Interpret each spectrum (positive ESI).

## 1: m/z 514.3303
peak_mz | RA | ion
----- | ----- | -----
70.065 | 0.166 | C4H8N+
86.097 | 0.291 | C5H12N+
187.108 | 1.000 | C8H15N2O3+
187.145 | 0.054 | C9H19N2O2+
188.109 | 0.093 | 
197.129 | 0.218 | C10H17N2O2+
215.139 | 0.094 | C10H19N2O3+
300.195 | 0.097 | 
310.220 | 0.056 | 
Result: Best ion formula, uncertain: C24H44N5O7+. (p = 0.67). RT 3.3 min.

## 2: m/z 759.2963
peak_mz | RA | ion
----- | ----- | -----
140.066 | 0.037 | 
288.925 | 0.034 | 
297.122 | 0.051 | C17H17N2O3+
473.150 | 0.073 | 
551.185 | 0.025 | 
583.256 | 0.176 | 
584.253 | 0.029 | 
624.198 | 0.032 | 
625.271 | 0.028 | 
741.274 | 0.216 | C39H41N4O11+ (loss of H2O)
742.269 | 0.080 | 
743.283 | 0.025 | 
759.287 | 1.000 | precursor
Result: Likely formula C39H42N4O12 ([M+H]+, ion C39H43N4O12+). A better scan would help confirm this. (p = 0.77). RT 4.7 min.

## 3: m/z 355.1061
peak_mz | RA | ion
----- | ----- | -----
83.050 | 0.044 | C5H7O+
117.034 | 0.174 | C8H5O+
135.044 | 0.280 | C8H7O2+
145.028 | 0.232 | C9H5O2+
163.039 | 1.000 | C9H7O3+ caffeoyl acylium
164.042 | 0.078 | 
254.006 | 0.073 | 
Result: Likely Chlorogenic Acid, O=C(C=Cc1ccc(O)c(O)c1)OC1CC(O)(C(=O)O)CC(O)C1O (C16H18O9, [M+H]+). Likely class: Cinnamic acids and derivatives. (p = 0.86). RT 2.3 min.
Chance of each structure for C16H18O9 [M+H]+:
Chlorogenic Acid, O=C(C=Cc1ccc(O)c(O)c1)OC1CC(O)(C(=O)O)CC(O)C1O (86%)
Cryptochlorogenic acid, O=C(C=Cc1ccc(O)c(O)c1)OC1C(O)CC(O)(C(=O)O)CC1O (4%)
none of these (10%)

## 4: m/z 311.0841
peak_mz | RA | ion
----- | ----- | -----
68.048 | 0.053 | C4H6N+
82.028 | 0.058 | C4H4NO+
84.958 | 0.053 | 
92.048 | 0.407 | C6H6N+
108.044 | 0.701 | C6H6NO+
110.062 | 0.051 | 
124.050 | 0.048 | C5H6N3O+
127.049 | 0.084 | C5H7N2O2+
141.051 | 0.106 | 
154.061 | 0.302 | C6H8N3O2+
156.011 | 0.330 | C6H6NO2S+
156.077 | 1.000 | C6H10N3O2+
157.048 | 0.057 | 
158.011 | 0.046 | 
173.058 | 0.110 | 
230.081 | 0.125 | 
245.104 | 0.153 | C12H13N4O2+ (loss of H2O2S)
Result: Tentatively Sulfadimethoxine, COc1cc(NS(=O)(=O)c2ccc(N)cc2)nc(OC)n1 (C12H14N4O4S, [M+H]+). A better scan would help confirm this. (p = 0.58). RT 3.9 min.
Chance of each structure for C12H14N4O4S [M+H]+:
Sulfadimethoxine, COc1cc(NS(=O)(=O)c2ccc(N)cc2)nc(OC)n1 (58%)
Sulfadoxine, COc1ncnc(NS(=O)(=O)c2ccc(N)cc2)c1OC (6%)
sulphamoprine, COc1cc(OC)nc(NS(=O)(=O)c2ccc(N)cc2)n1 (5%)
none of these (31%)

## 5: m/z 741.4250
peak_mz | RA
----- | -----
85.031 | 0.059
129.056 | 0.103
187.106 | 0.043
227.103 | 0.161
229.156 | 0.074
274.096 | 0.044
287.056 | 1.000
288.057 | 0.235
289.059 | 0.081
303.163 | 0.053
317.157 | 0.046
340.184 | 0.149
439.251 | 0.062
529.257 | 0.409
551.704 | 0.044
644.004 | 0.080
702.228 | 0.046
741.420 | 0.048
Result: Best ion formula, uncertain: C33H57N8O11+. A better scan would help confirm this. (p = 0.68). RT 3.2 min.

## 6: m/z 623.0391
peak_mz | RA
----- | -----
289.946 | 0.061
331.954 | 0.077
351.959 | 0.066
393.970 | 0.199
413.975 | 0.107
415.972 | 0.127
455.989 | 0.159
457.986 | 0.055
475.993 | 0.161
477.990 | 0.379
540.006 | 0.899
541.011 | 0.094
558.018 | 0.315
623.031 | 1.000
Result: Likely inorganic or metal-containing ion. A better scan would help confirm this. (p = 0.77). RT 0.6 min.

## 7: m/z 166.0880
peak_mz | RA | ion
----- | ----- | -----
77.038 | 0.290 | C6H5+ (loss of C3H7NO2)
79.054 | 0.083 | C6H7+ (loss of C3H5NO2)
91.054 | 0.237 | C7H7+ (loss of C2H5NO2)
93.069 | 0.063 | C7H9+ (loss of C2H3NO2)
95.049 | 0.081 | C6H7O+ (loss of C3H5NO)
102.046 | 0.044 | 
103.054 | 1.000 | C8H7+ (loss of CH5NO2)
104.057 | 0.078 | 
105.044 | 0.112 | 
120.081 | 0.366 | C8H10N+ (loss of CH2O2)
121.084 | 0.040 | 
Result: Tentatively Phenylalanine, NC(Cc1ccccc1)C(=O)O (C9H11NO2, [M+H]+). (p = 0.67). RT 0.5 min.
Chance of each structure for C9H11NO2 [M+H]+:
Phenylalanine, NC(Cc1ccccc1)C(=O)O (67%)
none of these (33%)

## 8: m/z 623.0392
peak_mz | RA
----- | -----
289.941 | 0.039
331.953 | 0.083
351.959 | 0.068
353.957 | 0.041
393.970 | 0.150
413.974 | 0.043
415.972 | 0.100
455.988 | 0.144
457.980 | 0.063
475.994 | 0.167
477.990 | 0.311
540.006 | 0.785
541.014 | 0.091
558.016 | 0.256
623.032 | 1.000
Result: Likely inorganic or metal-containing ion. A better scan would help confirm this. (p = 0.75). RT 1.7 min.

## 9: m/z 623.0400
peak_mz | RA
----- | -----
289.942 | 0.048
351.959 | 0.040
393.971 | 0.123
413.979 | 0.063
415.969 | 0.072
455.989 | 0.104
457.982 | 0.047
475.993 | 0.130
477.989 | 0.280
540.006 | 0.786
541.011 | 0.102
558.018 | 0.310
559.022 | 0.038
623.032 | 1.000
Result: Likely inorganic or metal-containing ion. A better scan would help confirm this. (p = 0.72). RT 4.3 min.

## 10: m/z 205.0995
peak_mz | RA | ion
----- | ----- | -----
91.054 | 0.334 | C7H7+
103.054 | 0.078 | C8H7+
115.054 | 0.495 | C9H7+ (loss of C2H6N2O2)
116.059 | 0.084 | 
117.057 | 0.461 | 
118.065 | 1.000 | C8H8N+ (loss of C3H5NO2)
119.066 | 0.060 | 
127.054 | 0.047 | C10H7+ (loss of CH6N2O2)
130.065 | 0.248 | C9H8N+ (loss of C2H5NO2)
131.070 | 0.068 | 
132.081 | 0.253 | C9H10N+ (loss of C2H3NO2)
142.065 | 0.226 | C10H8N+ (loss of CH5NO2)
143.072 | 0.573 | 
144.080 | 0.240 | C10H10N+ (loss of CH3NO2)
146.060 | 0.294 | C9H8NO+ (loss of C2H5NO)
159.091 | 0.054 | C10H11N2+ (loss of CH2O2)
170.058 | 0.077 | C11H8NO+ (loss of H2O + NH3)
Result: Tentatively Tryptophan, NC(Cc1c[nH]c2ccccc12)C(=O)O (C11H12N2O2, [M+H]+). (p = 0.51). RT 0.9 min.
Chance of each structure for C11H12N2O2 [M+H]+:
Tryptophan, NC(Cc1c[nH]c2ccccc12)C(=O)O (51%)
none of these (49%)

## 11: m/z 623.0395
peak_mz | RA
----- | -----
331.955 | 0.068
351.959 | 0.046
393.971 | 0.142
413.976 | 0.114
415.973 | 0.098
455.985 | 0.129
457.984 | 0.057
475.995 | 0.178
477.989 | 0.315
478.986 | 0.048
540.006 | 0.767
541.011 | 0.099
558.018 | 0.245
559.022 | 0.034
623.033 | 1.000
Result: Likely inorganic or metal-containing ion. A better scan would help confirm this. (p = 0.73). RT 0.6 min.

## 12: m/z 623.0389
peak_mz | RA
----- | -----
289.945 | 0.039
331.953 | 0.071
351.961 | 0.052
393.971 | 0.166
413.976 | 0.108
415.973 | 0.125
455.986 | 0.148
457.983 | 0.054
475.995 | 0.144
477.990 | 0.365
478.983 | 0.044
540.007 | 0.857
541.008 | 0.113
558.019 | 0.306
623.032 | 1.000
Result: Likely inorganic or metal-containing ion. A better scan would help confirm this. (p = 0.77). RT 3.3 min.

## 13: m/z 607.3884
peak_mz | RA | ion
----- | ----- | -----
70.065 | 0.088 | C4H8N+
116.071 | 0.090 | C5H10NO2+
169.134 | 0.287 | C9H17N2O+
197.129 | 0.680 | C10H17N2O2+
198.131 | 0.081 | 
213.123 | 1.000 | C10H17N2O3+
214.126 | 0.098 | 
296.197 | 0.822 | 
297.201 | 0.167 | 
367.270 | 0.107 | 
393.250 | 0.042 | C20H33N4O4+
395.265 | 0.193 | 
396.267 | 0.056 | 
Result: [M+H]+ of C30H50N6O7; a weak lead is CC(C)C(NC(=O)C1CCCN1)C(=O)NC(C(=O)NC(C(=O)N1CCCC1C(=O)N1CCCC1C(=O)O)C(C)C)C(C)C or something close to it. (p = 0.65). RT 3.1 min.
Chance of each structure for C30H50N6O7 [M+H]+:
CC(C)C(NC(=O)C1CCCN1)C(=O)NC(C(=O)NC(C(=O)N1CCCC1C(=O)N1CCCC1C(=O)O)C(C)C)C(C)C (65%)
CC(C)C(N)C(=O)N1CCCC1C(=O)NC(C(=O)NC(C(=O)N1CCCC1C(=O)N1CCCC1C(=O)O)C(C)C)C(C)C (in silico) (4%)
none of these (31%)

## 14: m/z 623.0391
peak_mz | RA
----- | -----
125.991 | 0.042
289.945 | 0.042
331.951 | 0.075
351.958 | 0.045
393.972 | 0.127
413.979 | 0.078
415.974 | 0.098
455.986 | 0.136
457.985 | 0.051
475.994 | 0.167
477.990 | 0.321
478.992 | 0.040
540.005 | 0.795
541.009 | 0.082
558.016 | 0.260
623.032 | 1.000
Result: Likely inorganic or metal-containing ion. A better scan would help confirm this. (p = 0.75). RT 1.1 min.

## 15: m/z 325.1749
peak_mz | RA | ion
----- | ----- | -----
109.044 | 1.000 | C7H6F+
110.048 | 0.126 | 
116.049 | 0.182 | 
140.051 | 0.047 | C7H7FNO+
166.066 | 0.183 | 
221.064 | 0.127 | 
222.072 | 0.071 | C15H9FN+
227.072 | 0.132 | 
234.071 | 0.378 | 
235.080 | 0.067 | 
238.065 | 0.080 | C15H9FNO+ (loss of C5H13N)
242.095 | 0.085 | C15H13FNO+ (loss of C5H9N)
246.072 | 0.133 | 
247.080 | 0.248 | 
248.084 | 0.075 | 
250.102 | 0.048 | C17H13FN+ (loss of C3H9NO)
262.103 | 0.390 | C18H13FN+ (loss of C2H9NO)
263.106 | 0.071 | 
Result: [M+H]+ of C20H21FN2O; a weak lead is Citalopram, CN(C)CCCC1(c2ccc(F)cc2)OCc2cc(C#N)ccc21 or something close to it. (p = 0.67). RT 4.1 min.
Chance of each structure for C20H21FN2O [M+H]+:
Citalopram, CN(C)CCCC1(c2ccc(F)cc2)OCc2cc(C#N)ccc21 (44%)
none of these (56%)

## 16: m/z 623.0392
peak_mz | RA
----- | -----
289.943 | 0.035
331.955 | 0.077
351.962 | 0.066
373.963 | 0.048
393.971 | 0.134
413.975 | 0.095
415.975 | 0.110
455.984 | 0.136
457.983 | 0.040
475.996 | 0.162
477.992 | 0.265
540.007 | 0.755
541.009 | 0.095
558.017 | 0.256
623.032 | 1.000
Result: Likely inorganic or metal-containing ion. A better scan would help confirm this. (p = 0.75). RT 2.2 min.

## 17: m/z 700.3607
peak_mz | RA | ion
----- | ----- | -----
86.099 | 0.101 | 
129.102 | 0.080 | C6H13N2O+
133.061 | 0.075 | C4H9N2O3+
163.040 | 0.055 | C9H7O3+
213.091 | 0.084 | 
230.113 | 1.000 | 
259.093 | 0.254 | 
260.108 | 0.064 | 
329.191 | 0.067 | 
354.165 | 0.068 | 
372.173 | 0.202 | 
373.184 | 0.125 | 
377.141 | 0.093 | 
471.252 | 0.070 | 
644.010 | 0.085 | 
Result: Likely formula C30H49N7O12 ([M+H]+, ion C30H50N7O12+). A better scan would help confirm this. (p = 0.75). RT 2.8 min.
Chance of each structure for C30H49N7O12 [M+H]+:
CCC(C)C(NC(=O)C(CCC(=O)O)NC(=O)C(N)CCC(=O)O)C(=O)NC(C(=O)N1CCCC1C(=O)NC(CC(N)=O)C(=O)O)C(C)C (35%)
none of these (65%)

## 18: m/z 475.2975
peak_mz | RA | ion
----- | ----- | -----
70.065 | 0.325 | C4H8N+
72.080 | 0.065 | C4H10N+
120.080 | 0.455 | C8H10N+
121.084 | 0.052 | 
219.149 | 0.105 | C13H19N2O+
229.154 | 1.000 | C11H21N2O3+
230.160 | 0.196 | 
Result: Best ion formula, uncertain: C25H39N4O5+. A better scan would help confirm this. (p = 0.72). RT 3.7 min.

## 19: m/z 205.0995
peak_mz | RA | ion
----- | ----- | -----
91.054 | 0.260 | C7H7+
115.054 | 0.512 | C9H7+ (loss of C2H6N2O2)
116.060 | 0.092 | 
117.057 | 0.369 | 
118.065 | 1.000 | C8H8N+ (loss of C3H5NO2)
119.068 | 0.053 | 
130.065 | 0.241 | C9H8N+ (loss of C2H5NO2)
131.068 | 0.040 | 
132.080 | 0.225 | C9H10N+ (loss of C2H3NO2)
142.065 | 0.241 | C10H8N+ (loss of CH5NO2)
143.072 | 0.500 | 
144.080 | 0.183 | C10H10N+ (loss of CH3NO2)
146.060 | 0.284 | C9H8NO+ (loss of C2H5NO)
155.061 | 0.044 | C10H7N2+ (loss of CH6O2)
159.092 | 0.045 | C10H11N2+ (loss of CH2O2)
170.060 | 0.078 | C11H8NO+ (loss of H2O + NH3)
Result: Tentatively Tryptophan, NC(Cc1c[nH]c2ccccc12)C(=O)O (C11H12N2O2, [M+H]+). (p = 0.51). RT 0.9 min.
Chance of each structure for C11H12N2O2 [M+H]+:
Tryptophan, NC(Cc1c[nH]c2ccccc12)C(=O)O (51%)
none of these (49%)

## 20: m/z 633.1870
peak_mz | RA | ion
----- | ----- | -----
165.086 | 0.011 | C8H14NaO2+
186.126 | 0.012 | 
211.146 | 0.009 | 
215.139 | 0.069 | C13H20NaO+
240.138 | 0.011 | 
303.083 | 0.024 | 
325.064 | 0.037 | 
326.073 | 0.009 | 
331.098 | 0.105 | 
337.055 | 0.013 | 
341.041 | 0.010 | 
366.029 | 0.009 | 
396.075 | 0.009 | 
476.112 | 0.010 | 
483.109 | 0.047 | 
484.110 | 0.012 | 
487.109 | 0.011 | 
633.179 | 1.000 | precursor
Result: Likely Hesperidin, COc1ccc(C2CC(=O)c3c(O)cc(OC4OC(COC5OC(C)C(O)C(O)C5O)C(O)C(O)C4O)cc3O2)cc1O or a close isomer (C28H34O15, [M+Na]+). A better scan would help confirm this. (p = 0.73). RT 3.6 min.
Chance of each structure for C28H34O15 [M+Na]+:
Hesperidin, COc1ccc(C2CC(=O)c3c(O)cc(OC4OC(COC5OC(C)C(O)C(O)C5O)C(O)C(O)C4O)cc3O2)cc1O (25%)
Neohesperidin, COc1ccc(C2CC(=O)c3c(O)cc(OC4OC(CO)C(O)C(O)C4OC4OC(C)C(O)C(O)C4O)cc3O2)cc1O (8%)
COc1cc(C2CC(=O)c3c(O)cc(OC4OC(CO)C(O)C(O)C4OC4OC(C)C(O)C(O)C4O)cc3O2)ccc1O (3%)
none of these (64%)

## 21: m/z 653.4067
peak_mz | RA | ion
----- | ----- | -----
126.055 | 0.287 | C6H8NO2+
138.054 | 0.548 | C7H8NO2+
139.058 | 0.044 | 
144.066 | 0.151 | C6H10NO3+
168.066 | 0.338 | C8H10NO3+
186.077 | 0.330 | C8H12NO4+
187.081 | 0.040 | 
201.166 | 0.043 | 
204.087 | 1.000 | C8H14NO5+
205.091 | 0.093 | 
222.094 | 0.064 | C8H16NO6+
414.299 | 0.117 | C26H40NO3+
Result: [M+H]+ of C34H56N2O10; a weak lead is CC(=O)NC1C(OC2CCC3(C)C(C2)CC(O)C2C3CCC3(C)C(C(C)CCC(=O)NCC(=O)O)CCC23)OC(CO)C(O)C1O or something close to it. Likely class: Steroids and steroid derivatives. (p = 0.50). RT 4.2 min.
Chance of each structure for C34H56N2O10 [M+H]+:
CC(=O)NC1C(OC2CC3CC(O)CCC3(C)C3CCC4(C)C(C(C)CCC(=O)NCC(=O)O)CCC4C23)OC(CO)C(O)C1O (30%)
CC(=O)NC1C(OC2CCC3(C)C(C2)CC(O)C2C3CCC3(C)C(C(C)CCC(=O)NCC(=O)O)CCC23)OC(CO)C(O)C1O (20%)
none of these (50%)

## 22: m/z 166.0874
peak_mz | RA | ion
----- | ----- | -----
77.038 | 0.197 | C6H5+ (loss of C3H7NO2)
79.055 | 0.061 | C6H7+ (loss of C3H5NO2)
84.959 | 0.042 | 
91.055 | 0.151 | C7H7+ (loss of C2H5NO2)
95.049 | 0.087 | C6H7O+ (loss of C3H5NO)
103.054 | 1.000 | C8H7+ (loss of CH5NO2)
104.058 | 0.050 | 
105.044 | 0.070 | 
118.064 | 0.042 | C8H8N+ (loss of CH4O2)
120.080 | 0.395 | C8H10N+ (loss of CH2O2)
Result: Tentatively Phenylalanine, NC(Cc1ccccc1)C(=O)O (C9H11NO2, [M+H]+). (p = 0.67). RT 0.5 min.
Chance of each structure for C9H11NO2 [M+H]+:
Phenylalanine, NC(Cc1ccccc1)C(=O)O (67%)
none of these (33%)

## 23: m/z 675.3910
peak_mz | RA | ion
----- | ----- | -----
126.055 | 0.060 | C6H8NO2+
138.053 | 0.063 | 
165.095 | 0.067 | 
186.076 | 0.049 | C8H12NO4+
244.079 | 0.253 | 
425.336 | 0.035 | 
464.301 | 0.034 | 
475.174 | 0.053 | 
515.289 | 0.046 | 
529.236 | 0.035 | C27H38NaO9+
673.368 | 0.165 | 
675.382 | 1.000 | precursor
Result: Likely formula C34H56N2O10 ([M+Na]+, ion C34H56N2NaO10+). This ion alone may not settle the call. (p = 0.90). RT 4.3 min.

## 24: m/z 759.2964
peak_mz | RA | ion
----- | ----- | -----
297.122 | 0.508 | C17H17N2O3+
430.303 | 0.106 | 
473.154 | 0.392 | 
474.165 | 0.121 | 
488.294 | 0.174 | C35H38NO+
489.296 | 0.098 | 
491.200 | 0.096 | 
504.264 | 0.294 | 
510.266 | 0.121 | 
583.252 | 1.000 | C33H35N4O6+
584.259 | 0.675 | 
585.262 | 0.233 | 
631.214 | 0.111 | 
664.232 | 0.164 | 
738.429 | 0.138 | 
741.279 | 0.928 | C39H41N4O11+ (loss of H2O)
742.274 | 0.593 | 
743.282 | 0.149 | 
Result: Likely formula C39H42N4O12 ([M+H]+, ion C39H43N4O12+). A better scan would help confirm this. (p = 0.76). RT 4.8 min.

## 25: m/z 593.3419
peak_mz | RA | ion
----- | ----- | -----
343.166 | 0.945 | 
344.171 | 1.000 | 
345.177 | 0.273 | 
346.174 | 0.069 | 
467.233 | 0.061 | C30H31N2O3+
468.249 | 0.233 | 
469.255 | 0.202 | C28H37O6+
470.258 | 0.065 | 
591.315 | 0.114 | 
Result: Likely formula C33H44N4O6 ([M+H]+, ion C33H45N4O6+). (p = 0.87). RT 4.1 min.
Chance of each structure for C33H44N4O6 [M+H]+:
CCC1=C(C)C(=O)NC1CC1=NC(=Cc2[nH]c(CC3NC(=O)C(CC)C3C)c(C)c2CCC(=O)O)C(CCC(=O)O)=C1C (in silico) (12%)
CCC=C(C)C(Cc1[nH]c(C=C2N=C(CC3NC(=O)C(C)=C3CC)C(C)=C2CCC(=O)O)c(CCC(=O)O)c1C)NC=O (4%)
none of these (84%)

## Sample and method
Species: Homo sapiens
Instrument: maXis
Preparation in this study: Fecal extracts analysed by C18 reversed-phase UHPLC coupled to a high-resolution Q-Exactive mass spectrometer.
Clinical group: Crohn's disease
Material: feces
Study: IBD Severity Part 2 Human Samples
